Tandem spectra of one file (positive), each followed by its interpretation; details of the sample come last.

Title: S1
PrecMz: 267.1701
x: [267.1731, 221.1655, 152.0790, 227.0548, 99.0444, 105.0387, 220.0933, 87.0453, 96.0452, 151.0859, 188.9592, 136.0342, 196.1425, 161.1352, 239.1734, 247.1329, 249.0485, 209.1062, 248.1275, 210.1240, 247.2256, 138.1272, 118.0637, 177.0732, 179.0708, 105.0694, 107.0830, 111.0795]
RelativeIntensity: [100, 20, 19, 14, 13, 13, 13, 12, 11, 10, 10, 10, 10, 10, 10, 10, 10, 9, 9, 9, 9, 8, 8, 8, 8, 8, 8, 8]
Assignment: Losses from the precursor: CH2O2 to 221.1655, C5H7NO3 to 138.1272. Small ions: 138.1272 C9H16N+, 105.0694 C8H9+, 99.0444 C5H7O2+. No formula scored well. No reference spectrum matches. Elutes at 3.9 min.

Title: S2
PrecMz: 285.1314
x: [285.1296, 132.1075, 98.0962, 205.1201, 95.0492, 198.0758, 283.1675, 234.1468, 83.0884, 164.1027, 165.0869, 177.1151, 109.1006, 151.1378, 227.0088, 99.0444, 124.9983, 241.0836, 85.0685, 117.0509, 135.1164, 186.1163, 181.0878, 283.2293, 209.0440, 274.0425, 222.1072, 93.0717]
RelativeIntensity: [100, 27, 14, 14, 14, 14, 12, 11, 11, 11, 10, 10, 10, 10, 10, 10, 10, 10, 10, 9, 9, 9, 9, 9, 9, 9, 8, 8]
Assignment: Small ions: 135.1164 C10H15+, 109.1006 C8H13+, 99.0444 C5H7O2+, 98.0962 C6H12N+, 95.0492 C6H7O+. No formula scored well. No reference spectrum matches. Elutes at 3.5 min.

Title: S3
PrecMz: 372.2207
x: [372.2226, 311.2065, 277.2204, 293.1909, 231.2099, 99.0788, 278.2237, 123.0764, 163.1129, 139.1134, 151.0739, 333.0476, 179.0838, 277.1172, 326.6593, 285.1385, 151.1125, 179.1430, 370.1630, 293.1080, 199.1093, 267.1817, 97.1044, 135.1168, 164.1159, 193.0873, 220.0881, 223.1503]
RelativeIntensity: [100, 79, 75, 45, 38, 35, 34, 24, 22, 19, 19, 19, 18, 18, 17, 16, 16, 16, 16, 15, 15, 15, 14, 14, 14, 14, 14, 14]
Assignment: Small ions: 135.1168 C10H15+. No formula scored well. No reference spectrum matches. Elutes at 4.8 min.

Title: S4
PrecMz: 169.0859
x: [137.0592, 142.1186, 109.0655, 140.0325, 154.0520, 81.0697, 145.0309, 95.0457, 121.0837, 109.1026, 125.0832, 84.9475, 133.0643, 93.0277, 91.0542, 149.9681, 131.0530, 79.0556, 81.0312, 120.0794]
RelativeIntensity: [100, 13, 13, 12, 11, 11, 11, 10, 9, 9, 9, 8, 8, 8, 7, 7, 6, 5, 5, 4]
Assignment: Ion C9H13O3+, likely [M+H]+ of C9H12O3; structure open. Elutes at 2.9 min.
Peak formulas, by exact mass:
- 137.0592 C8H9O2+ (CH4O lost)
- 133.0643 C9H9O+ (2 H2O lost)
- 109.0655 C7H9O+ (C2H4O2 lost)
- 91.0542 C7H7+ (C2H6O3 lost)
- 81.0697 C6H9+ (C3H4O3 lost)

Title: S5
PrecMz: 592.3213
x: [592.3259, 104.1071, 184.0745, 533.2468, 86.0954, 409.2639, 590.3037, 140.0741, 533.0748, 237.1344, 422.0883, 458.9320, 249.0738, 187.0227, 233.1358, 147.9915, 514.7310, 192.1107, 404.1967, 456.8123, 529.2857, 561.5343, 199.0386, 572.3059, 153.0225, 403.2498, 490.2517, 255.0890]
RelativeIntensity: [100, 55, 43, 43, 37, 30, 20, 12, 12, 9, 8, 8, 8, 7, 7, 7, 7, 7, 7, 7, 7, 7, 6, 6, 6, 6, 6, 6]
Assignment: Losses from the precursor: C3H9N to 533.2468. Small ions: 104.1071 C5H14NO+. Often a marker: 104.1071 (choline); isomers are possible. No formula scored well. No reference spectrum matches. Elutes at 4.4 min.

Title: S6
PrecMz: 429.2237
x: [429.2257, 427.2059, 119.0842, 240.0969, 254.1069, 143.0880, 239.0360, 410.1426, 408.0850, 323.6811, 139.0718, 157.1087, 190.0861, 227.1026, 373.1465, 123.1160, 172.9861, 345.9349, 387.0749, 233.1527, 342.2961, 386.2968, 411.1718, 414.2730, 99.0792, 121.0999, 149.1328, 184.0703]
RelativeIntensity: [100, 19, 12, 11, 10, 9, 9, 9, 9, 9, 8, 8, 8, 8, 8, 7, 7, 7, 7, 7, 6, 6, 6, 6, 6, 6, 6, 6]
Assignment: Small ions: 157.1087 C6H13N4O+, 149.1328 C11H17+. No formula scored well. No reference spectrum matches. Elutes at 6.0 min.

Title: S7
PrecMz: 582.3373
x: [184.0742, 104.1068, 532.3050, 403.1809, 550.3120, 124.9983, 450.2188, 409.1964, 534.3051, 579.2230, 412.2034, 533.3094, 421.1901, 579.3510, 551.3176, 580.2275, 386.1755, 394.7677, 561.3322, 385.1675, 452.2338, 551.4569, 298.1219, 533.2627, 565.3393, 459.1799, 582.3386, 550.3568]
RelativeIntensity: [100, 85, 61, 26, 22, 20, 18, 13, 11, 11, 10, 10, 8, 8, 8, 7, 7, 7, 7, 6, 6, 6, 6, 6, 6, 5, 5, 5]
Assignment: Losses from the precursor: CH4O to 550.3120. Small ions: 104.1068 C5H14NO+. Often a marker: 104.1068 (choline); isomers are possible. No formula scored well. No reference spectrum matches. Elutes at 5.6 min.

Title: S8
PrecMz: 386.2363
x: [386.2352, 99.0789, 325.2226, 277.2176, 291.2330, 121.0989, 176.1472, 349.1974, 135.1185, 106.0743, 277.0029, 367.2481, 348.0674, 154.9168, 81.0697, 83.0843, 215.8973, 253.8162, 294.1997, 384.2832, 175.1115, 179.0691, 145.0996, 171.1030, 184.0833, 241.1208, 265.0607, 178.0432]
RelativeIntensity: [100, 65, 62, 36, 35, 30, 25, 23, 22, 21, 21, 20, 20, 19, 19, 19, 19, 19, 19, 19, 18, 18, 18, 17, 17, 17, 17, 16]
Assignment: Small ions: 81.0697 C6H9+. No formula scored well. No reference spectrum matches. Elutes at 5.6 min.

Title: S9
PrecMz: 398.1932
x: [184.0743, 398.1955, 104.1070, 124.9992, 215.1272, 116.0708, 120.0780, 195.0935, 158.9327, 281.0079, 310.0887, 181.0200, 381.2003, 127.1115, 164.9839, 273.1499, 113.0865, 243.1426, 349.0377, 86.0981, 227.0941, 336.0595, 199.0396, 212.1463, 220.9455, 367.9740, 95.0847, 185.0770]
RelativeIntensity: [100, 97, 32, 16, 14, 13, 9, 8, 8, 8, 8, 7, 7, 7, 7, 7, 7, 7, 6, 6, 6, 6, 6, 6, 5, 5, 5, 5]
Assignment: Best ion formula, uncertain: C16H33NO8P+. Elutes at 2.6 min.
Chance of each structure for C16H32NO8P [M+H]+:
- CCCC(=O)OCC(COP(=O)([O-])OCC[N+](C)(C)C)OC(=O)CCC, p=0.30
- CCCCCC(=O)OCC(COP(=O)([O-])OCC[N+](C)(C)C)OC(C)=O, p=0.06
- CCCCCC(=O)OC(COC(C)=O)COP(=O)([O-])OCC[N+](C)(C)C, p=0.05
- not listed, p=0.59
Peak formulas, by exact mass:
- 398.1955 C16H33NO8P+ precursor
- 215.1272 C11H19O4+
- 199.0396 C12H7O3+
- 127.1115 C8H15O+
- 124.9992 C2H6O4P+
- 116.0708 C5H10NO2+
- 104.1070 C5H14NO+
- 95.0847 C7H11+

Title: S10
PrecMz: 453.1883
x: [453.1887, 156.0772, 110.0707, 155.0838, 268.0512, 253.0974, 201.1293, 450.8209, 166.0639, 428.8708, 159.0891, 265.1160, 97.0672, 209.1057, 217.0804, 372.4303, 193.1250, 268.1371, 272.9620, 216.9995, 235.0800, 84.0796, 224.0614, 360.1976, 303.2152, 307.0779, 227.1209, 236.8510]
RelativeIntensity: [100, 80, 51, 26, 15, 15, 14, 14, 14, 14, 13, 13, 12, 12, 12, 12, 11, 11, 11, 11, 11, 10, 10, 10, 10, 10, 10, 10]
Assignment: Small ions: 110.0707 C5H8N3+. Often a marker: 110.0707 (histidine immonium); isomers are possible. No formula scored well. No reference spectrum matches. Elutes at 2.4 min.

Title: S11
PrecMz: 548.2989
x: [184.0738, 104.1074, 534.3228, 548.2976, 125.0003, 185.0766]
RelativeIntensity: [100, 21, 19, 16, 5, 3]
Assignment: Small ions: 104.1074 C5H14NO+. Often a marker: 104.1074 (choline); isomers are possible. Formula candidates: C26H47NO9P+ (score 0.48, explains 57%). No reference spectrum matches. Elutes at 5.4 min.

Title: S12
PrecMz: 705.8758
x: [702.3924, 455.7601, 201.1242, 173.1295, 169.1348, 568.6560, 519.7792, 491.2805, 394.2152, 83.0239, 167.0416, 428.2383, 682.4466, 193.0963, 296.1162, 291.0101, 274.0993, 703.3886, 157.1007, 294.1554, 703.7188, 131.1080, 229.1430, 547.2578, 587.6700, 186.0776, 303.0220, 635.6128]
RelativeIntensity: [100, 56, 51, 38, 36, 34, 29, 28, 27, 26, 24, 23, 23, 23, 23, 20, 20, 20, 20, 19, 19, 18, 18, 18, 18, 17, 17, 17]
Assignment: Small ions: 157.1007 C12H13+, 83.0239 C3H3N2O+. No formula scored well. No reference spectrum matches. Elutes at 3.6 min.

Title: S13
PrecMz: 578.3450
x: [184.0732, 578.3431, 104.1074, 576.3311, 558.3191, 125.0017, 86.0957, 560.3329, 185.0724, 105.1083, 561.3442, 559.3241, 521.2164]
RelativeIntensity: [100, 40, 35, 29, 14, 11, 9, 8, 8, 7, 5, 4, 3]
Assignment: Tentatively the lipid PC 20:2;O (C28H52NO9P, [M+H]+). Elutes at 6.0 min.
Peak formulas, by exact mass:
- 578.3431 C28H53NO9P+ precursor
- 560.3329 C28H51NO8P+ (H2O lost)
- 104.1074 C5H14NO+
- 86.0957 C5H12N+

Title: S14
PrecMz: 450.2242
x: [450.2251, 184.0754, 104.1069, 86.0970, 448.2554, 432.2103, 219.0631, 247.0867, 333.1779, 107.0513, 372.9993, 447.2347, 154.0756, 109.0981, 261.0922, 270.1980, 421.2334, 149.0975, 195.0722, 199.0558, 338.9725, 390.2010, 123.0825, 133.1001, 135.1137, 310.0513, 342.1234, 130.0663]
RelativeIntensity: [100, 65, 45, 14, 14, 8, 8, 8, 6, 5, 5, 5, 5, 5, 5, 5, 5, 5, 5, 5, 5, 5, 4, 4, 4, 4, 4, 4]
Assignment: Small ions: 104.1069 C5H14NO+, 86.0970 C5H12N+. Often a marker: 104.1069 (choline); isomers are possible. No formula scored well. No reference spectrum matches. Elutes at 4.9 min.

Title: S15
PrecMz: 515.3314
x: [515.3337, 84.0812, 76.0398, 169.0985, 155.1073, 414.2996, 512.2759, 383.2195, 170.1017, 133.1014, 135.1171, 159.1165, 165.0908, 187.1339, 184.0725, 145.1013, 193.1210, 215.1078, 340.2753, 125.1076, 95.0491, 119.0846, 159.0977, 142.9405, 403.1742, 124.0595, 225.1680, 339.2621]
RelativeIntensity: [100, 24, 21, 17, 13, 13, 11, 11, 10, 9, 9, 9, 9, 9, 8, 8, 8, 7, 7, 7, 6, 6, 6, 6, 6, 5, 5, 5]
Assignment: Small ions: 159.1165 C12H15+, 155.1073 C9H15O2+, 145.1013 C11H13+, 135.1171 C10H15+, 133.1014 C10H13+, 125.1076 C7H13N2+, 95.0491 C6H7O+, 84.0812 C5H10N+, 76.0398 C2H6NO2+. Often a marker: 84.0812 (lysine or pipecolate immonium); isomers are possible. No formula scored well. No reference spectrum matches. Elutes at 5.6 min.

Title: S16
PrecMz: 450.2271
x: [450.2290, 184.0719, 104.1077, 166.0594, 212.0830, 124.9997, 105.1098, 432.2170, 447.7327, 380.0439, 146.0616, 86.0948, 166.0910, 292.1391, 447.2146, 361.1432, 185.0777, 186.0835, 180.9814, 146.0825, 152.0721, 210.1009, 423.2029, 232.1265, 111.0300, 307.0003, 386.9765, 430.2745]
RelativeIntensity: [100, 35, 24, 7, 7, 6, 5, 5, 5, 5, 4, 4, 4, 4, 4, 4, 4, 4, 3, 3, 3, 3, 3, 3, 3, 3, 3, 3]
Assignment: Losses from the precursor: H2O to 432.2170. No formula scored well. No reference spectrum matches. Elutes at 4.0 min.

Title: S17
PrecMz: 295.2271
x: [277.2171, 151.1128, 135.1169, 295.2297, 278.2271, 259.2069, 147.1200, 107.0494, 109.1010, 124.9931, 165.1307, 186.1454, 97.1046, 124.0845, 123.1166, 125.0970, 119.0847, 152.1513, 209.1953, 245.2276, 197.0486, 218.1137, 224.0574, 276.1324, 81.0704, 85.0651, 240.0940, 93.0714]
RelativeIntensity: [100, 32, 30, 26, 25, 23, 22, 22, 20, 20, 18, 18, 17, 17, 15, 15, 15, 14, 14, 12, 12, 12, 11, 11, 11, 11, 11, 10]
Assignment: The ion is C18H31O3+. Elutes at 5.3 min.

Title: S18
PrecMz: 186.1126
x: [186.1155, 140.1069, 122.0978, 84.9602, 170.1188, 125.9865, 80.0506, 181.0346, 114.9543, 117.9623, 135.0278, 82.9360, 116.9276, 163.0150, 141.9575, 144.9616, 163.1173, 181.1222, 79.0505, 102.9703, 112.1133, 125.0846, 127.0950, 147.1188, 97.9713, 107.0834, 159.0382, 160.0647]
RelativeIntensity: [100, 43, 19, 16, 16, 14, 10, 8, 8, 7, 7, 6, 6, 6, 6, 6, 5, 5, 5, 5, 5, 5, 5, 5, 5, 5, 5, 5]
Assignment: Losses from the precursor: CH2O2 to 140.1069. Small ions: 140.1069 C8H14NO+. No formula scored well. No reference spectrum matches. Elutes at 2.8 min.

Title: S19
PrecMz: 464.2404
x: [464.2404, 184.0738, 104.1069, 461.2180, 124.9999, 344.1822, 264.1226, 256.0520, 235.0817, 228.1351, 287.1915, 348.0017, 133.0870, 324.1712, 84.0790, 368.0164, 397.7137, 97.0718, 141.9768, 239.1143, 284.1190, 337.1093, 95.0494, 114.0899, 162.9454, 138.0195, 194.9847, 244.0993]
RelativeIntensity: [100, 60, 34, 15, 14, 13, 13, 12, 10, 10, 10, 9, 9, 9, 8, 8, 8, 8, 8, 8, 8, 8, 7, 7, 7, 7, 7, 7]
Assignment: Small ions: 104.1069 C5H14NO+, 95.0494 C6H7O+. Often a marker: 104.1069 (choline); isomers are possible. Formula candidates: C21H39NO8P+ (score 0.30, explains 57%). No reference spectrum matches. Elutes at 4.2 min.

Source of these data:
Species: Homo sapiens
Mass spectrometer: maXis 4G
Preparation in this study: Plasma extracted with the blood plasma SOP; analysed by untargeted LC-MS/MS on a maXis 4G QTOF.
Clinical group: healthy
Material: blood plasma
Study: Nobel twin study blood plasma
Keywords: blood, serum, twins, NAFLD, Cirrhosis
MassIVE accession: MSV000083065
